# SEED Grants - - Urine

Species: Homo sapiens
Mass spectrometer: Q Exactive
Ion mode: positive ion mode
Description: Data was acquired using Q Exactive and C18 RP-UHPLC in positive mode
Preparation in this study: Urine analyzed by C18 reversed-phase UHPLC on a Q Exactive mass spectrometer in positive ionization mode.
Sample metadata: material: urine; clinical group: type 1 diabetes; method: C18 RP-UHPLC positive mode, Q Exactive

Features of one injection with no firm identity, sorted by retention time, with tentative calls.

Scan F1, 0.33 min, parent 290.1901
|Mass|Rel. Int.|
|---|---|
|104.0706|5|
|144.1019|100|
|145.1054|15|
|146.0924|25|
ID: Low-mass fragments fit 146.0924 C5H12N3O2+, 144.1019 C7H14NO2+, 104.0706 C4H10NO2+. Formula candidates: C13H28N3O2S+ (score 0.11, explains 75%). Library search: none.

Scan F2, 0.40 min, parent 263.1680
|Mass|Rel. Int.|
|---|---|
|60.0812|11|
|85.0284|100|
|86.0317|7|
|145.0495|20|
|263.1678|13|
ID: A weak lead: CAR 5:0;O, C12H23NO5, [M+H]+. The selected precursor is its M+1 isotope peak.

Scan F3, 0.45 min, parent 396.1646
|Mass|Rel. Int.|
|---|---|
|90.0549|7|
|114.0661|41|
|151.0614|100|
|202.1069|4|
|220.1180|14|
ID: Low-mass fragments fit 151.0614 C6H7N4O+, 114.0661 C4H8N3O+, 90.0549 C3H8NO2+. Formula: undetermined. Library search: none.

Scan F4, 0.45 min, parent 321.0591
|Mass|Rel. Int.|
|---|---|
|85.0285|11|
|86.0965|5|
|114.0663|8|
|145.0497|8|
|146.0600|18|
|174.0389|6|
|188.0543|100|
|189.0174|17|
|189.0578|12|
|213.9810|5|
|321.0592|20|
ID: Losses from the precursor: C5H8O4 to 189.0174. Low-mass fragments fit 85.0285 C4H5O2+. Formula candidates: C9H14N4O7P+ (score 0.32, explains 77%). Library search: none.

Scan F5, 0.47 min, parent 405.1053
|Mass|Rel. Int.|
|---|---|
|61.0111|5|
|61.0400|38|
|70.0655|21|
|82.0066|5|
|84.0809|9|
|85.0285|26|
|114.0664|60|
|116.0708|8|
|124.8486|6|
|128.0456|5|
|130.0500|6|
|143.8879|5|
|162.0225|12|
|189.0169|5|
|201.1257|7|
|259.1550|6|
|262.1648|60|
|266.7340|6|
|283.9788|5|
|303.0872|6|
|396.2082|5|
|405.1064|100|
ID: Composition C17H22KN2O7+; not identified further. Another ion of the same compound would help confirm this.

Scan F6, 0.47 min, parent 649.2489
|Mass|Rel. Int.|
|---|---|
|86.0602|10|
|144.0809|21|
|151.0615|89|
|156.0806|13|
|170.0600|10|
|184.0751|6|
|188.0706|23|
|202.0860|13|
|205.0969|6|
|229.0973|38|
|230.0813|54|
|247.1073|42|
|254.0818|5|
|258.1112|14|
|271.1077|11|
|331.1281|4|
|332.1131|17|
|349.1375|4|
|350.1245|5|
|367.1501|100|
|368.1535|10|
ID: Low-mass fragments fit 156.0806 C11H10N+, 144.0809 C10H10N+, 86.0602 C4H8NO+. Formula: undetermined. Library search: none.

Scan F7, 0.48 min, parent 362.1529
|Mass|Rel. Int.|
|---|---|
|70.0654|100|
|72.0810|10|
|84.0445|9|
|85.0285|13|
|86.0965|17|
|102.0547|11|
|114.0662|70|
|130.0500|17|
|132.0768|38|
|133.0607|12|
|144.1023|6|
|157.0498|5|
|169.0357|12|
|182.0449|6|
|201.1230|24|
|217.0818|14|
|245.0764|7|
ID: Low-mass fragments fit 144.1023 C7H14NO2+, 130.0500 C5H8NO3+, 114.0662 C4H8N3O+, 102.0547 C4H8NO2+, 86.0965 C5H12N+, 85.0285 C4H5O2+, 84.0445 C4H6NO+, 72.0810 C4H10N+, 70.0654 C4H8N+. Formula candidates: C12H25N3NaO8+ (score 0.28, explains 95%). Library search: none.

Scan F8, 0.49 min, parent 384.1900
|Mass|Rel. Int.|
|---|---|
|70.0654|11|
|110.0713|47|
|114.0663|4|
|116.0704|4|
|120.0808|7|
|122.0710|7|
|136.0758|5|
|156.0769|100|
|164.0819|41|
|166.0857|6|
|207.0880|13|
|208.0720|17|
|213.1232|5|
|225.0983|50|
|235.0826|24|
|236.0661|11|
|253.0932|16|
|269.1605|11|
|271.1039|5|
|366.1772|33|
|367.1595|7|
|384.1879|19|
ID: [M+H]+ of C16H25N5O6; a weak lead is CC(C)CC(NC(=O)C(Cc1cnc[nH]1)NC(=O)C(N)CC(=O)O)C(=O)O or something close to it.
Fragment ions: m/z 70.0654 C4H8N+ | m/z 110.0713 C5H8N3+ | m/z 114.0663 C4H8N3O+ | m/z 116.0704 C5H10NO2+ | m/z 120.0808 C8H10N+ | m/z 122.0710 C6H8N3+ | m/z 136.0758 C8H10NO+ | m/z 156.0769 C6H10N3O2+ | m/z 164.0819 C8H10N3O+ | m/z 207.0880 C9H11N4O2+ | m/z 208.0720 C9H10N3O3+ | m/z 213.1232 C10H17N2O3+ | m/z 225.0983 C9H13N4O3+ | m/z 235.0826 C10H11N4O3+ | m/z 236.0661 C10H10N3O4+ | m/z 253.0932 C10H13N4O4+ | m/z 269.1605 C12H21N4O3+ | m/z 271.1039 C10H15N4O5+ | m/z 366.1772 C16H24N5O5+ | m/z 367.1595 C16H23N4O6+ | m/z 384.1879 C16H26N5O6+ precursor

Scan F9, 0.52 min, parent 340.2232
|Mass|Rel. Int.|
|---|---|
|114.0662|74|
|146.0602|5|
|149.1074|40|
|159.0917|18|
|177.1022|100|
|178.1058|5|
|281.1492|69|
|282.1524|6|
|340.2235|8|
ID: Losses from the precursor: C3H9N to 281.1492. Low-mass fragments fit 149.1074 C9H13N2+, 114.0662 C4H8N3O+. Formula candidates: C17H30N3O4+ (score 0.44, explains 77%). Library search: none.

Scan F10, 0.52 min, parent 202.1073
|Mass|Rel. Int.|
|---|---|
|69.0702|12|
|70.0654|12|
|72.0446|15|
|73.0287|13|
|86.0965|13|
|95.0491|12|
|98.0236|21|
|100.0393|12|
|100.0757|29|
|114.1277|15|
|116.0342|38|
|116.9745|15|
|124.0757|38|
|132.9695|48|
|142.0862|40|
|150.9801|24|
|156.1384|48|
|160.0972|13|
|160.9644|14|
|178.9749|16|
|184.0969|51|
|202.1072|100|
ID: C9H16NO4+; most likely C9H15NO4 as [M+H]+. No structure assigned.
Fragment ions: m/z 69.0702 C5H9+ | m/z 70.0654 C4H8N+ | m/z 72.0446 C3H6NO+ | m/z 73.0287 C3H5O2+ | m/z 86.0965 C5H12N+ | m/z 95.0491 C6H7O+ | m/z 98.0236 C4H4NO2+ | m/z 100.0393 C4H6NO2+ | m/z 100.0757 C5H10NO+ | m/z 114.1277 C7H16N+ | m/z 116.0342 C4H6NO3+ | m/z 124.0757 C7H10NO+ | m/z 142.0862 C7H12NO2+ | m/z 160.0972 C7H14NO3+ | m/z 184.0969 C9H14NO3+ | m/z 202.1072 C9H16NO4+ precursor

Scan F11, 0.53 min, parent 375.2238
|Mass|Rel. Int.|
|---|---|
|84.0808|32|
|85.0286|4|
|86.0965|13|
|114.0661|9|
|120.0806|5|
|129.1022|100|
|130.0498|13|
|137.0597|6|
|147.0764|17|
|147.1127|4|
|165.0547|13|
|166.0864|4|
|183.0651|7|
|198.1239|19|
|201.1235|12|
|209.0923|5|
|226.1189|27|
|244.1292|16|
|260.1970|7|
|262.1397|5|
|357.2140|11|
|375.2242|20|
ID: [M+H]+ of C16H30N4O6; a weak lead is Leu-Lys-Asp, CC(C)CC(N)C(=O)NC(CCCCN)C(=O)NC(CC(=O)O)C(=O)O or something close to it.
Fragment ions: m/z 84.0808 C5H10N+ | m/z 85.0286 C4H5O2+ | m/z 86.0965 C5H12N+ | m/z 114.0661 C4H8N3O+ | m/z 120.0806 C8H10N+ | m/z 129.1022 C6H13N2O+ | m/z 130.0498 C5H8NO3+ | m/z 137.0597 C8H9O2+ | m/z 147.0764 C5H11N2O3+ | m/z 147.1127 C6H15N2O2+ | m/z 165.0547 C9H9O3+ | m/z 166.0864 C9H12NO2+ | m/z 183.0651 C9H11O4+ | m/z 198.1239 C9H16N3O2+ | m/z 201.1235 C9H17N2O3+ | m/z 226.1189 C10H16N3O3+ | m/z 244.1292 C10H18N3O4+ | m/z 260.1970 C12H26N3O3+ | m/z 262.1397 C10H20N3O5+ | m/z 357.2140 C16H29N4O5+ | m/z 375.2242 C16H31N4O6+ precursor

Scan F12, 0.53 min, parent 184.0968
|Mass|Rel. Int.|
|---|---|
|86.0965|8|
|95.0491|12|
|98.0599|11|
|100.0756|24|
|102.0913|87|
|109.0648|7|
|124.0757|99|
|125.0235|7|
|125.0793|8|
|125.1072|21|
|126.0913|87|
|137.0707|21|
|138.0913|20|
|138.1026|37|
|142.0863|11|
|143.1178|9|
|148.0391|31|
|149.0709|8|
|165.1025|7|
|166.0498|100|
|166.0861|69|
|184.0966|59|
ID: Composition C9H14NO3+; not identified further.
Fragment ions: m/z 86.0965 C5H12N+ | m/z 95.0491 C6H7O+ | m/z 98.0599 C5H8NO+ | m/z 100.0756 C5H10NO+ | m/z 102.0913 C5H12NO+ | m/z 109.0648 C7H9O+ | m/z 124.0757 C7H10NO+ | m/z 125.0235 C6H5O3+ | m/z 126.0913 C7H12NO+ | m/z 138.0913 C8H12NO+ | m/z 142.0863 C7H12NO2+ | m/z 166.0861 C9H12NO2+ | m/z 184.0966 C9H14NO3+ precursor

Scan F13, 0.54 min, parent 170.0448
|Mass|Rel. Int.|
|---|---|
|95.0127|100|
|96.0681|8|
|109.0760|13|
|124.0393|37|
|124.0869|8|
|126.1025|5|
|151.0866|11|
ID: [M+H]+ of C7H7NO4; best candidate, uncertain: N-(2-furoyl)glycine, O=C(O)CNC(=O)c1ccco1. A better scan would help confirm this.
Chance of each structure for C7H7NO4 [M+H]+: 0.55 N-(2-furoyl)glycine, O=C(O)CNC(=O)c1ccco1 | 0.45 something else
Fragment ions: m/z 95.0127 C5H3O2+ | m/z 124.0393 C6H6NO2+

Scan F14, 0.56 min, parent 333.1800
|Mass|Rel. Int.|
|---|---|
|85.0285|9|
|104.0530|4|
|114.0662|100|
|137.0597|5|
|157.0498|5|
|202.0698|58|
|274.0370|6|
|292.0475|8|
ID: Low-mass fragments fit 114.0662 C4H8N3O+, 85.0285 C4H5O2+. Formula: undetermined. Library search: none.

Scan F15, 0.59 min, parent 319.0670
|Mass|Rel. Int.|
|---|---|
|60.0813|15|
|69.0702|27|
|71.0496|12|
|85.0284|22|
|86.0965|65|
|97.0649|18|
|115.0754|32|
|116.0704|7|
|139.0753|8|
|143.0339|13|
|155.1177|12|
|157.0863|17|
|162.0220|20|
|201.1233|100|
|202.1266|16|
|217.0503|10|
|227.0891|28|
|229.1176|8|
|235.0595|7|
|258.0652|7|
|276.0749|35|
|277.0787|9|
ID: Low-mass fragments fit 157.0863 C8H13O3+, 155.1177 C8H15N2O+, 116.0704 C5H10NO2+, 115.0754 C6H11O2+, 97.0649 C6H9O+, 86.0965 C5H12N+, 85.0284 C4H5O2+, 71.0496 C4H7O+, 69.0702 C5H9+, 60.0813 C3H10N+. Formula: undetermined. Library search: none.

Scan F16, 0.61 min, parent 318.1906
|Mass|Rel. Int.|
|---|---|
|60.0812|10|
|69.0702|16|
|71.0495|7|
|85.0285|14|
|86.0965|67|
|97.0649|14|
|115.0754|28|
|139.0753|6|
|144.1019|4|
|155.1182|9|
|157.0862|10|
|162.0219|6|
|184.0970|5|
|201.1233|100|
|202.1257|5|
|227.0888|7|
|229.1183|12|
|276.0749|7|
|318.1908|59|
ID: C15H28NO6+; most likely C15H27NO6 as [M+H]+. No structure assigned.
Fragment ions: m/z 60.0812 C3H10N+ | m/z 69.0702 C5H9+ | m/z 71.0495 C4H7O+ | m/z 85.0285 C4H5O2+ | m/z 86.0965 C5H12N+ | m/z 97.0649 C6H9O+ | m/z 115.0754 C6H11O2+ | m/z 139.0753 C8H11O2+ | m/z 144.1019 C7H14NO2+ | m/z 157.0862 C8H13O3+ | m/z 184.0970 C9H14NO3+ | m/z 318.1908 C15H28NO6+ precursor

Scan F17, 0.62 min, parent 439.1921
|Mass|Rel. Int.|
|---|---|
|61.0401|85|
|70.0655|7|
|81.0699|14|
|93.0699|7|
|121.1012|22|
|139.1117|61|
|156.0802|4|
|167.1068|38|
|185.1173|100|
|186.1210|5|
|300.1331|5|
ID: Formula candidates: C17H31N2O11+ (score 0.59, explains 89%). Under C17H31N2O11+: assigned ions: 185.1173 C10H17O3+, 167.1068 C10H15O2+, 156.0802 C11H10N+, 139.1117 C9H15O+, 121.1012 C9H13+, 93.0699 C7H9+, 81.0699 C6H9+, 70.0655 C4H8N+. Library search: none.

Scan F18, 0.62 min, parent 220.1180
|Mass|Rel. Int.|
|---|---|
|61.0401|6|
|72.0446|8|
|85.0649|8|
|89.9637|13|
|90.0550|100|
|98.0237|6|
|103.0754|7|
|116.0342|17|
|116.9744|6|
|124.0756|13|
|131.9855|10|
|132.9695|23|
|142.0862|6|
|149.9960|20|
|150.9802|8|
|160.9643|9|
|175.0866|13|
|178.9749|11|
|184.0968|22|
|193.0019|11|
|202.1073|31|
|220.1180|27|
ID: [M+H]+ of C9H17NO5; best candidate, uncertain: pantothenic acid, CC(C)(CO)C(O)C(=O)NCCC(=O)O.
Chance of each structure for C9H17NO5 [M+H]+: 0.58 pantothenic acid, CC(C)(CO)C(O)C(=O)NCCC(=O)O | 0.04 COC(=O)CNC(=O)C(O)C(C)(C)CO | 0.38 something else
Fragment ions: m/z 72.0446 C3H6NO+ | m/z 85.0649 C5H9O+ | m/z 90.0550 C3H8NO2+ | m/z 98.0237 C4H4NO2+ | m/z 103.0754 C5H11O2+ | m/z 116.0342 C4H6NO3+ | m/z 124.0756 C7H10NO+ | m/z 142.0862 C7H12NO2+ | m/z 184.0968 C9H14NO3+ | m/z 202.1073 C9H16NO4+ | m/z 220.1180 C9H18NO5+ precursor

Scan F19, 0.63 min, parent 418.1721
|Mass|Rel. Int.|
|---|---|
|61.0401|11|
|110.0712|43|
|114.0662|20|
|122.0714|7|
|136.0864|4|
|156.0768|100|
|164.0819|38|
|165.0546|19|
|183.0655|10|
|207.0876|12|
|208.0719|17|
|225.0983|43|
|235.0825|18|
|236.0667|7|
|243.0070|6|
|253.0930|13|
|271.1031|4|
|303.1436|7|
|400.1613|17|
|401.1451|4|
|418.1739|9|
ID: [M+H]+ of C19H23N5O6; a weak lead is NC(CC(=O)O)C(=O)NC(Cc1cnc[nH]1)C(=O)NC(Cc1ccccc1)C(=O)O or something close to it.
Chance of each structure for C19H23N5O6 [M+H]+: 0.26 NC(CC(=O)O)C(=O)NC(Cc1cnc[nH]1)C(=O)NC(Cc1ccccc1)C(=O)O | 0.74 something else
Fragment ions: m/z 110.0712 C5H8N3+ | m/z 114.0662 C4H8N3O+ | m/z 122.0714 C6H8N3+ | m/z 136.0864 C7H10N3+ | m/z 156.0768 C6H10N3O2+ | m/z 164.0819 C8H10N3O+ | m/z 165.0546 C9H9O3+ | m/z 207.0876 C9H11N4O2+ | m/z 208.0719 C9H10N3O3+ | m/z 225.0983 C9H13N4O3+ | m/z 235.0825 C10H11N4O3+ | m/z 236.0667 C10H10N3O4+ | m/z 253.0930 C10H13N4O4+ | m/z 271.1031 C10H15N4O5+ | m/z 303.1436 C15H19N4O3+ | m/z 400.1613 C19H22N5O5+ | m/z 401.1451 C19H21N4O6+ | m/z 418.1739 C19H24N5O6+ precursor

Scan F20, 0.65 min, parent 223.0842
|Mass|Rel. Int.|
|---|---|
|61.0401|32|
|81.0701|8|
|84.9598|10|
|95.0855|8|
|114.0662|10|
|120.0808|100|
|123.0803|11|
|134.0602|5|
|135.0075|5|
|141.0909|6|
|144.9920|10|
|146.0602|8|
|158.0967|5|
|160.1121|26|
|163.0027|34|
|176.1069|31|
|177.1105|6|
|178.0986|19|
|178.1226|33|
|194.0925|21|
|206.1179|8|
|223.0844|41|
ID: C9H16KN2O2+; most likely C9H16N2O2 as [M+K]+. No structure assigned. Another ion of the same compound would help confirm this.
Fragment ions: m/z 81.0701 C6H9+ | m/z 95.0855 C7H11+ | m/z 120.0808 C8H10N+ | m/z 123.0803 C8H11O+ | m/z 134.0602 C8H8NO+ | m/z 141.0909 C8H13O2+ | m/z 144.9920 C6H4KNO+• | m/z 163.0027 C6H6KNO2+• | m/z 223.0844 C9H16KN2O2+ precursor

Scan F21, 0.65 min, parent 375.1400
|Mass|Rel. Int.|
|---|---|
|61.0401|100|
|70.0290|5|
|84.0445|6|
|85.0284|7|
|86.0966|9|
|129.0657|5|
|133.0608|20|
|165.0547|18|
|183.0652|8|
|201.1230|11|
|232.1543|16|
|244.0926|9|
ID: Low-mass fragments fit 129.0657 C5H9N2O2+, 86.0966 C5H12N+, 85.0284 C4H5O2+, 84.0445 C4H6NO+. Formula candidates: C15H23N2O9+ (score 0.45, explains 91%); C16H27N2O4S2+ (score 0.12, explains 95%). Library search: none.

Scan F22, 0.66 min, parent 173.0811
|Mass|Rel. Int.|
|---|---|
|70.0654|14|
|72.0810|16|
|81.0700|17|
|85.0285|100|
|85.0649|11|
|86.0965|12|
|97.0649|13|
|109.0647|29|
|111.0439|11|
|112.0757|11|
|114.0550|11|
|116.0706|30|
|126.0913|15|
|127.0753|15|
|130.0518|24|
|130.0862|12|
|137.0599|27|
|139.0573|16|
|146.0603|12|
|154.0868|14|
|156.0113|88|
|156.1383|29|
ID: Losses from the precursor: 2 H2O to 137.0599, CH2O2 to 127.0753, CH2O2 + H2O to 109.0647. Low-mass fragments fit 127.0753 C7H11O2+, 116.0706 C5H10NO2+, 114.0550 C5H8NO2+, 112.0757 C6H10NO+, 109.0647 C7H9O+, 97.0649 C6H9O+, 85.0649 C5H9O+, 85.0285 C4H5O2+, 81.0700 C6H9+, 70.0654 C4H8N+. Formula: undetermined. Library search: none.
